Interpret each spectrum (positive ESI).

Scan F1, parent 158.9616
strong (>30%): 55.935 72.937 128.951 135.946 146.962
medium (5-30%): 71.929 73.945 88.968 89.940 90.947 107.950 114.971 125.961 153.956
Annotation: Reads as inorganic or metal-containing ion. Retention 273 s.

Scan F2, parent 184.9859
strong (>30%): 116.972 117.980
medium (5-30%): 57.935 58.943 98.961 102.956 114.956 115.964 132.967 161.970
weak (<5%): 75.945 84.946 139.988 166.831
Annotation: Reads as inorganic or metal-containing ion. Retention 303 s.

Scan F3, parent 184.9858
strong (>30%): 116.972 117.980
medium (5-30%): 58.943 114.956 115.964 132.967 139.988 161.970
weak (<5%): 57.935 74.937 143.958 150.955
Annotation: Reads as inorganic or metal-containing ion. Retention 284 s.

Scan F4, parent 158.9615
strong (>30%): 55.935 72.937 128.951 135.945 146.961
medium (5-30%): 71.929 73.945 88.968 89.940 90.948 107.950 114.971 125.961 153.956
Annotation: Reads as inorganic or metal-containing ion. Retention 265 s.

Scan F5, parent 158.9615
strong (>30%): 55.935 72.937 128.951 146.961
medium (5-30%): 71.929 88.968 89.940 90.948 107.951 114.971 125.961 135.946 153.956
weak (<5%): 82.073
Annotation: Reads as inorganic or metal-containing ion. Retention 300 s.

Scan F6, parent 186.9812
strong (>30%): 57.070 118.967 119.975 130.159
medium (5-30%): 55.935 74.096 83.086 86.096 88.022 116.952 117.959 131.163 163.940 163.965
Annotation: Reads as inorganic or metal-containing ion. This scan alone may not settle the call. Retention 306 s.

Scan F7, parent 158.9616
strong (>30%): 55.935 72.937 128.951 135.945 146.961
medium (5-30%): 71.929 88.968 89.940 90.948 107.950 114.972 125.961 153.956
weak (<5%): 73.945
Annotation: Reads as inorganic or metal-containing ion. Retention 240 s.

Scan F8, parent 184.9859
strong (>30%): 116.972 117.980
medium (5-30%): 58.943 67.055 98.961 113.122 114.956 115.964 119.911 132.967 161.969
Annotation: Reads as inorganic or metal-containing ion. Retention 274 s.

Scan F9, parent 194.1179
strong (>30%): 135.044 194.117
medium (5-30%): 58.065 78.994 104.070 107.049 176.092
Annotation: Tentatively (4-carboxyphenyl)methyl-trimethylazanium, C[N+](C)(C)Cc1ccc(C(=O)O)cc1 (C11H16NO2, [M]+). Retention 277 s.
Chance of each structure for C11H16NO2 [M]+: (4-carboxyphenyl)methyl-trimethylazanium, C[N+](C)(C)Cc1ccc(C(=O)O)cc1: 0.56; (3-carboxyphenyl)methyl-trimethylazanium, C[N+](C)(C)Cc1cccc(C(=O)O)c1: 0.06; something else: 0.38
Peaks: 58.065 = C3H8N+; 104.070 = C4H10NO2+ (loss of C7H6); 107.049 = C7H7O+ (loss of C4H9NO); 135.044 = C8H7O2+ (loss of C3H9N); 194.117 = precursor

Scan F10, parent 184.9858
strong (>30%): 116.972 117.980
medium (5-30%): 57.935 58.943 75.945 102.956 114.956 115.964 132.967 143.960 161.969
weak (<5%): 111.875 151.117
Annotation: Reads as inorganic or metal-containing ion. Retention 271 s.

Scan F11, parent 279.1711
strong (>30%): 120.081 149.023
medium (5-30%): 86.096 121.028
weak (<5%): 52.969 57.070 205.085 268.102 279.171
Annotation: [M+H]+ of C15H22N2O3; a weak lead is H-Ile-Phe, CCC(C)C(N)C(=O)NC(Cc1ccccc1)C(=O)O or something close to it. Likely class: Carboxylic acids and derivatives. Retention 242 s.
Chance of each structure for C15H22N2O3 [M+H]+: H-Leu-Phe-OH, CC(C)CC(N)C(=O)NC(Cc1ccccc1)C(=O)O: 0.12; H-Phe-Leu-OH, CC(C)CC(NC(=O)C(N)Cc1ccccc1)C(=O)O: 0.06; H-Ile-Phe, CCC(C)C(N)C(=O)NC(Cc1ccccc1)C(=O)O: 0.05; Phenylalanylisoleucine, CCC(C)C(NC(=O)C(N)Cc1ccccc1)C(=O)O: 0.03; something else: 0.74
Peaks: 86.096 = C5H12N+; 120.081 = C8H10N+; 121.028 = C7H5O2+; 149.023 = C8H5O3+; 279.171 = precursor

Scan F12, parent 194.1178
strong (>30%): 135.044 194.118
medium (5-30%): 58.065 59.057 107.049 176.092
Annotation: Tentatively (4-carboxyphenyl)methyl-trimethylazanium, C[N+](C)(C)Cc1ccc(C(=O)O)cc1 (C11H16NO2, [M]+). Retention 294 s.
Chance of each structure for C11H16NO2 [M]+: (4-carboxyphenyl)methyl-trimethylazanium, C[N+](C)(C)Cc1ccc(C(=O)O)cc1: 0.57; (3-carboxyphenyl)methyl-trimethylazanium, C[N+](C)(C)Cc1cccc(C(=O)O)c1: 0.06; something else: 0.37
Peaks: 58.065 = C3H8N+; 107.049 = C7H7O+ (loss of C4H9NO); 135.044 = C8H7O2+ (loss of C3H9N); 194.118 = precursor

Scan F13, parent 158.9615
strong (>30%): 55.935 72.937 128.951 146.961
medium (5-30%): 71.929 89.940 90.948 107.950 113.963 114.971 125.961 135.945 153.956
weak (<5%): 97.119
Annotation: Reads as inorganic or metal-containing ion. Retention 297 s.

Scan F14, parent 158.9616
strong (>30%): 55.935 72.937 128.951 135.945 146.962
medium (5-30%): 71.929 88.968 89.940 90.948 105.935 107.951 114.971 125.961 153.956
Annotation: Reads as inorganic or metal-containing ion. Retention 250 s.

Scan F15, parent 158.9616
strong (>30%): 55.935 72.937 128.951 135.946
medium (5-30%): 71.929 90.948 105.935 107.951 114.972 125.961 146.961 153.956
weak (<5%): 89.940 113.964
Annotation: Reads as inorganic or metal-containing ion. Retention 257 s.

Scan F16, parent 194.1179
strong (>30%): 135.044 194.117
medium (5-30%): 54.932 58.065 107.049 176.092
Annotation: Tentatively (4-carboxyphenyl)methyl-trimethylazanium, C[N+](C)(C)Cc1ccc(C(=O)O)cc1 (C11H16NO2, [M]+). Retention 305 s.
Chance of each structure for C11H16NO2 [M]+: (4-carboxyphenyl)methyl-trimethylazanium, C[N+](C)(C)Cc1ccc(C(=O)O)cc1: 0.57; (3-carboxyphenyl)methyl-trimethylazanium, C[N+](C)(C)Cc1cccc(C(=O)O)c1: 0.06; something else: 0.37
Peaks: 58.065 = C3H8N+; 107.049 = C7H7O+ (loss of C4H9NO); 135.044 = C8H7O2+ (loss of C3H9N); 194.117 = precursor

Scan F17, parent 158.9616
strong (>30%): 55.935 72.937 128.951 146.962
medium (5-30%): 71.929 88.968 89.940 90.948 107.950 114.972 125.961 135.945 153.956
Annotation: Reads as inorganic or metal-containing ion. Retention 277 s.

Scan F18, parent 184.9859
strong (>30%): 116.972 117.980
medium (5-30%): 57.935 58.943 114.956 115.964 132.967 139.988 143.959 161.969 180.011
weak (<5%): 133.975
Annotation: Reads as inorganic or metal-containing ion. Retention 279 s.

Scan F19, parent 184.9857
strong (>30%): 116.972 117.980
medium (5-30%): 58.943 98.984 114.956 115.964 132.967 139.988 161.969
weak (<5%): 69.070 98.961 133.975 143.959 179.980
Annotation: Reads as inorganic or metal-containing ion. Retention 288 s.

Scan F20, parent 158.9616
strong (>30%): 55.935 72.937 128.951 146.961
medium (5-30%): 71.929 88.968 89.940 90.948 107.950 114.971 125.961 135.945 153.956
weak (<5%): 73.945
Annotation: Reads as inorganic or metal-containing ion. Retention 246 s.

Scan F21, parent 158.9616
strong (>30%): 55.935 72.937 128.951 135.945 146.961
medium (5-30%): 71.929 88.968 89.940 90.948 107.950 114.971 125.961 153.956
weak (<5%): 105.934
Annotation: Reads as inorganic or metal-containing ion. Retention 280 s.

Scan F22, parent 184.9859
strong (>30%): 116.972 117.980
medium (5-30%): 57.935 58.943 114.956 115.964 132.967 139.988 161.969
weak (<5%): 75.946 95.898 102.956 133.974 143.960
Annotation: Reads as inorganic or metal-containing ion. Retention 292 s.

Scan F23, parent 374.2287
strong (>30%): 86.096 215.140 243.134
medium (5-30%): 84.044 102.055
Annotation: Ion C17H32N3O6+, likely [M+H]+ of C17H31N3O6; structure open. Retention 246 s.
Chance of each structure for C17H31N3O6 [M+H]+: Ile-Glu-Leu, CCC(C)C(N)C(=O)NC(CCC(=O)O)C(=O)NC(CC(C)C)C(=O)O: 0.22; Ile-Glu-Ile, CCC(C)C(N)C(=O)NC(CCC(=O)O)C(=O)NC(C(=O)O)C(C)CC: 0.16; Leu-Glu-Leu, CC(C)CC(N)C(=O)NC(CCC(=O)O)C(=O)NC(CC(C)C)C(=O)O: 0.12; Leu-Glu-Ile, CCC(C)C(NC(=O)C(CCC(=O)O)NC(=O)C(N)CC(C)C)C(=O)O: 0.09; something else: 0.41
Peaks: 84.044 = C4H6NO+; 86.096 = C5H12N+; 102.055 = C4H8NO2+; 215.140 = C10H19N2O3+; 243.134 = C11H19N2O4+

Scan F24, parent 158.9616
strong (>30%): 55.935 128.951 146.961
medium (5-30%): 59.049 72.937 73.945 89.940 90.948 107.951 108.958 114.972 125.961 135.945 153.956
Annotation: Reads as inorganic or metal-containing ion. Retention 303 s.

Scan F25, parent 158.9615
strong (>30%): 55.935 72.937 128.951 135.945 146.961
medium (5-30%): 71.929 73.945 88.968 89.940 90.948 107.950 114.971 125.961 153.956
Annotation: Reads as inorganic or metal-containing ion. Retention 293 s.

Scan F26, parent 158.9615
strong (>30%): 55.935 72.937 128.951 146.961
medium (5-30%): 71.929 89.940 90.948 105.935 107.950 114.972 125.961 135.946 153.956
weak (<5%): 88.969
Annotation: Reads as inorganic or metal-containing ion. Retention 269 s.

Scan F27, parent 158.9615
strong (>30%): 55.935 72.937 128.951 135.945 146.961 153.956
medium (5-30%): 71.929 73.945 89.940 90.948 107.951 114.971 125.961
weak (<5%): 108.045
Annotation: Reads as inorganic or metal-containing ion. Retention 284 s.

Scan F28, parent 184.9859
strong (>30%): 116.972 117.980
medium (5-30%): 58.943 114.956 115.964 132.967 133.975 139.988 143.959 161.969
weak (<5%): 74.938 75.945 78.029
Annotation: Reads as inorganic or metal-containing ion. Retention 296 s.

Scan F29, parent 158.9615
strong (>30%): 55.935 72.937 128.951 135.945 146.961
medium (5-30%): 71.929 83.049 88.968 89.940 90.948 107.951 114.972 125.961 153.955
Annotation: Reads as inorganic or metal-containing ion. Retention 261 s.

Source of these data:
Organism: Homo sapiens
MS platform: Q Exactive
Run details: clinical group: cystic fibrosis
Title: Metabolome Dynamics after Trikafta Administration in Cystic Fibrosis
